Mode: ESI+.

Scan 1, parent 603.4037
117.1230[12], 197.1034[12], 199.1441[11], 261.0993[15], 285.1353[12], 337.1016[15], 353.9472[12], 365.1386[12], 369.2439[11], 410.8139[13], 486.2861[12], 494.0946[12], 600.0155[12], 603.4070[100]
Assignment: Ion formula C30H60NaO10+; adduct and structure open. Another ion of the same compound would help confirm this. Retention 357 s.

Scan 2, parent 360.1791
105.0325[35] = C7H5O+, 160.9915[7], 162.8183[5], 163.0748[100] = C10H11O2+, 164.0769[38], 164.1245[5], 165.0854[6], 169.1191[5], 205.0836[6], 258.2718[5], 263.0851[5], 301.1063[5] = C17H17O5+ (C3H9N lost), 343.1664[5], 358.2384[5]
Assignment: Ion formula C20H26NO5+; adduct and structure open. A better scan would help confirm this. Confidence 0.91. Retention 368 s.

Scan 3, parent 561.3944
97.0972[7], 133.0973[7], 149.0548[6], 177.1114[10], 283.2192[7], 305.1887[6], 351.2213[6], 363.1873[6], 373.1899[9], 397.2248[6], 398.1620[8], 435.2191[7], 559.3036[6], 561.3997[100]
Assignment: Ion formula C28H58NaO9+; adduct and structure open. Another ion of the same compound would help confirm this. Retention 377 s.

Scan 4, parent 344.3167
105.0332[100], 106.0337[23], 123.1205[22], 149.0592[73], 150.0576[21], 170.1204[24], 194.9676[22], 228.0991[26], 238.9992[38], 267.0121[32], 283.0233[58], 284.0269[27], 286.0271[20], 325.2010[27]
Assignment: Best ion formula, uncertain: C20H42NO3+. Some main peaks are unassigned, so the spectrum may be mixed. Retention 323 s.

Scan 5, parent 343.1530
105.0335[26] = C7H5O+, 106.0371[4], 163.0753[100] = C10H11O2+, 164.0785[12]
Assignment: Likely Di(propylene glycol) dibenzoate, CC(COCC(C)OC(=O)c1ccccc1)OC(=O)c1ccccc1 or a close isomer (C20H22O5, [M+H]+). A better scan would help confirm this. Confidence 0.70. Retention 367 s.
Candidates for C20H22O5 [M+H]+, with the chance of each: Di(propylene glycol) dibenzoate, CC(COCC(C)OC(=O)c1ccccc1)OC(=O)c1ccccc1: 0.44 | 3-(3-benzoyloxypropoxy)propyl benzoate, O=C(OCCCOCCCOC(=O)c1ccccc1)c1ccccc1: 0.08 | 2-(2-benzoyloxypropoxy)propyl benzoate, CC(COC(=O)c1ccccc1)OCC(C)OC(=O)c1ccccc1: 0.07 | other: 0.41

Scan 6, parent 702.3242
163.0751[35] = C10H11O2+, 164.0777[7], 334.6669[7], 343.1527[25] = C20H23O5+, 365.1360[100], 366.1375[8], 367.1395[8] = C18H23O8+, 373.7013[5], 415.2290[5], 425.6990[6], 443.1982[6], 456.3455[5], 541.3010[5], 661.6386[6]
Assignment: Best ion formula, uncertain: C40H48NO10+. Another ion of the same compound would help confirm this. Confidence 0.61. Retention 368 s.

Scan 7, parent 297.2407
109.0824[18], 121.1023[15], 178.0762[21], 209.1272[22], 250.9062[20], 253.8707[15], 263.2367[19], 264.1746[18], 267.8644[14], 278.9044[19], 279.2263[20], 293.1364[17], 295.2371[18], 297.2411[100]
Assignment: Best ion formula, uncertain: C18H33O3+. A better scan would help confirm this. Some main peaks are unassigned, so the spectrum may be mixed. Retention 392 s.

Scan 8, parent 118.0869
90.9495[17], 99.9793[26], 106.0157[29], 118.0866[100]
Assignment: Best ion formula, uncertain: C5H12NO2+. Retention 374 s.

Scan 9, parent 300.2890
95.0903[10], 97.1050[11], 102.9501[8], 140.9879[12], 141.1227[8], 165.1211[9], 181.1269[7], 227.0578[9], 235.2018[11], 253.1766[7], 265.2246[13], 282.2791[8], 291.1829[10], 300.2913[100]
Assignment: Best ion formula, uncertain: C18H38NO2+. Retention 331 s.

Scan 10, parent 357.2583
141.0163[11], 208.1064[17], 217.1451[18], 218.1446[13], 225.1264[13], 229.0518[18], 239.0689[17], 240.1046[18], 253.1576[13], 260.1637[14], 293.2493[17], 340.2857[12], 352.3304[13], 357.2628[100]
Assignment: Best ion formula, uncertain: C18H38NaO5+. Another ion of the same compound would help confirm this. Some main peaks are unassigned, so the spectrum may be mixed. Retention 344 s.

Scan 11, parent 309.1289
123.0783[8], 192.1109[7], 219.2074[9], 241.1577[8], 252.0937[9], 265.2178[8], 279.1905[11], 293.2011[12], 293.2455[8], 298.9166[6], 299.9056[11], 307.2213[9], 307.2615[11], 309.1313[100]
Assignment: Ion formula C14H22NaO6+; adduct and structure open. Another ion of the same compound would help confirm this. Retention 372 s.

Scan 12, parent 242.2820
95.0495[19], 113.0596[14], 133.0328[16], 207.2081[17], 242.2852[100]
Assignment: Best ion formula, uncertain: C16H36N+. A better scan would help confirm this. Retention 353 s.

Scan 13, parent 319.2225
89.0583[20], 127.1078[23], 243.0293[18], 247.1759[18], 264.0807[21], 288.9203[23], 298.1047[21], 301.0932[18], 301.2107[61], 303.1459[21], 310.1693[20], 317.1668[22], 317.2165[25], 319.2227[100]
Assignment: Neutral losses: H2O to 301.2107. Small ions: 89.0583 C4H9O2+. Commonly read as 89.0583 (polyethylene glycol unit), though other structures fit. Retention 380 s.

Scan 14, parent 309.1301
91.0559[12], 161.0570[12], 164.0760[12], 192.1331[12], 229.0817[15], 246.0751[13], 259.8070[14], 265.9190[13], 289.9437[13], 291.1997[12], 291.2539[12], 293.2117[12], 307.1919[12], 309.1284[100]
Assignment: Best ion formula, uncertain: C14H22NaO6+. Another ion of the same compound would help confirm this. Retention 341 s.

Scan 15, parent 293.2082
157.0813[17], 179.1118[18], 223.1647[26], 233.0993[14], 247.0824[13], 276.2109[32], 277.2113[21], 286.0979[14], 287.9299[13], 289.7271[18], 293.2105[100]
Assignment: Best ion formula, uncertain: C18H29O3+. A better scan would help confirm this. Retention 350 s.

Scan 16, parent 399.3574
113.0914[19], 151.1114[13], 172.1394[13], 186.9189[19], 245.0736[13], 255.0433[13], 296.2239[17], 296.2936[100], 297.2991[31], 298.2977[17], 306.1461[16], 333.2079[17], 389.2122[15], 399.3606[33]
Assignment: Best ion formula, uncertain: C23H47N2O3+. Retention 351 s.

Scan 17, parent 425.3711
97.0990[10], 233.1657[8] = C14H21N2O+, 244.1232[8], 245.1168[9], 264.0806[7], 271.1172[8], 322.3076[100] = C21H40NO+, 323.3144[33], 324.3175[9], 357.1458[8], 369.1490[9], 388.1239[8], 405.1628[10], 423.1672[11]
Assignment: Likely formula C25H48N2O3 ([M+H]+, ion C25H49N2O3+). A better scan would help confirm this. Confidence 0.73. Retention 360 s.
Candidates, with the chance of each: CCCCCCCCC=CCCCCCCCC(=O)NCCC[N+](C)(C)CC(=O)[O-] as [M+H]+: 0.32 | CCCCCCCCC=CCCCCCCCC(=O)NCCC[N+](C)(C)CC(=O)O as [M]+: 0.11 | other: 0.57

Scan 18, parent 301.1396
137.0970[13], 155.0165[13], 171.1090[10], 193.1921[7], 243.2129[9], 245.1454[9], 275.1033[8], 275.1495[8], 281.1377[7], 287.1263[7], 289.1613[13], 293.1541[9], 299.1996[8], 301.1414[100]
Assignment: Best ion formula, uncertain: C16H22NaO4+. A better scan would help confirm this. Retention 377 s.

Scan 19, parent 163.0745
84.9607[6], 104.9929[4], 105.0147[9], 105.0333[54] = C7H5O+ (C3H6O lost), 106.0387[7], 143.9973[6], 144.9979[4], 163.0753[100] = precursor
Assignment: Likely formula C10H10O2 ([M+H]+, ion C10H11O2+). Confidence 0.86. Retention 367 s.
Candidates for C10H10O2 [M+H]+, with the chance of each: Benzoylacetone, CC(=O)CC(=O)c1ccccc1: 0.39 | Allyl benzoate, C=CCOC(=O)c1ccccc1: 0.16 | other: 0.45

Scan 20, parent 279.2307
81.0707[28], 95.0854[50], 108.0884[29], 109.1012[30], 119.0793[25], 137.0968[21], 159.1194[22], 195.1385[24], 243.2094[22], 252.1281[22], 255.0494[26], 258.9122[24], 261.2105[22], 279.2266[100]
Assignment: Neutral losses: 2 H2O to 243.2094. Small ions: 81.0707 C6H9+. Retention 356 s.

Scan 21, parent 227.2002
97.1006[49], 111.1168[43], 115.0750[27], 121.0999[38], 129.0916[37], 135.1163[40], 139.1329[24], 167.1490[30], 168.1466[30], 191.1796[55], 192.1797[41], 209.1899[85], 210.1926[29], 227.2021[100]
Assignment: Ion formula C14H27O2+; adduct and structure open. Retention 392 s.

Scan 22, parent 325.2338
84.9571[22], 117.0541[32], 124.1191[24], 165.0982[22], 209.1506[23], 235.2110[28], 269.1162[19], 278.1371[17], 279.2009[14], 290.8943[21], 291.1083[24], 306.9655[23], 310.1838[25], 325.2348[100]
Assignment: Best ion formula, uncertain: C17H34NaO4+. Another ion of the same compound would help confirm this. Some main peaks are unassigned, so the spectrum may be mixed. Retention 351 s.

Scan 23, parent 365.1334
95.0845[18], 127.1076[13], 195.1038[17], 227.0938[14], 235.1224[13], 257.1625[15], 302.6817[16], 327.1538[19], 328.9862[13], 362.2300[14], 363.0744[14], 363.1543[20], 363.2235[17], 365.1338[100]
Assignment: Best ion formula, uncertain: C20H22NaO5+. Another ion of the same compound would help confirm this. Some main peaks are unassigned, so the spectrum may be mixed. Retention 332 s.

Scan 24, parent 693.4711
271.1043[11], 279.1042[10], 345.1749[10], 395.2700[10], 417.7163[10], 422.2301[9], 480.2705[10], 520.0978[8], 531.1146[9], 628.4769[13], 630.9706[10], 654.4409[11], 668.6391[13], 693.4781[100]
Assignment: Best ion formula, uncertain: C34H70NaO12+. Another ion of the same compound would help confirm this. Retention 396 s.

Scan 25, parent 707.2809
135.0803[11] = C9H11O+, 241.0805[13], 243.0946[14], 261.0476[12], 309.1287[11], 321.1695[11], 333.1567[11] = C15H25O8+, 365.1363[100], 366.1404[25], 473.2393[11], 511.2702[12], 574.9312[13], 687.3579[11], 705.4623[14]
Assignment: Likely Di(propylene glycol) dibenzoate, CC(COCC(C)OC(=O)c1ccccc1)OC(=O)c1ccccc1 or a close isomer (C20H22O5, [2M+Na]+). Another ion of the same compound would help confirm this. Confidence 0.71. Retention 358 s.

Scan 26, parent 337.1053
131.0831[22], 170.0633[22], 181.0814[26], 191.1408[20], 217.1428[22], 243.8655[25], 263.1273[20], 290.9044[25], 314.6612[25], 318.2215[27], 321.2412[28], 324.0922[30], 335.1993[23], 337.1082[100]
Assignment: Best ion formula, uncertain: C18H18NaO5+. Another ion of the same compound would help confirm this. Some main peaks are unassigned, so the spectrum may be mixed. Retention 357 s.

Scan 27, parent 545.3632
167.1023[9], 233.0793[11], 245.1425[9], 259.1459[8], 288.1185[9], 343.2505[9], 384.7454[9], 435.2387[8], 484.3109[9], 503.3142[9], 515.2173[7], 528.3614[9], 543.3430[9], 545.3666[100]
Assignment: Ion formula C27H54NaO9+; adduct and structure open. Another ion of the same compound would help confirm this. Retention 340 s.

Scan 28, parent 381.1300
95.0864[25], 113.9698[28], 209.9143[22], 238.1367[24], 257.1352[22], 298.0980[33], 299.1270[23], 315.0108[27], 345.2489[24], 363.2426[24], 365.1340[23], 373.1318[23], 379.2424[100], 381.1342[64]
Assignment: Best ion formula, uncertain: C20H22NaO6+. Another ion of the same compound would help confirm this. Some main peaks are unassigned, so the spectrum may be mixed. Retention 329 s.

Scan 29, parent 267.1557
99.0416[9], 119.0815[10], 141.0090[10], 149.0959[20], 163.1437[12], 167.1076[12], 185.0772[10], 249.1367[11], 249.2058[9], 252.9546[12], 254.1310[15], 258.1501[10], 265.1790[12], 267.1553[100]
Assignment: Best ion formula, uncertain: C13H24NaO4+. Another ion of the same compound would help confirm this. Retention 337 s.

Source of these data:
Species: Homo sapiens
Mass spectrometer: maXis
Sample: time: Week 5; method: reverse phase C18, positive ESI, Maxis Impact II; material: skin swab, lower back; clinical group: healthy
Data set: Lululemon clothes study
Keywords: clothes, beauty
MassIVE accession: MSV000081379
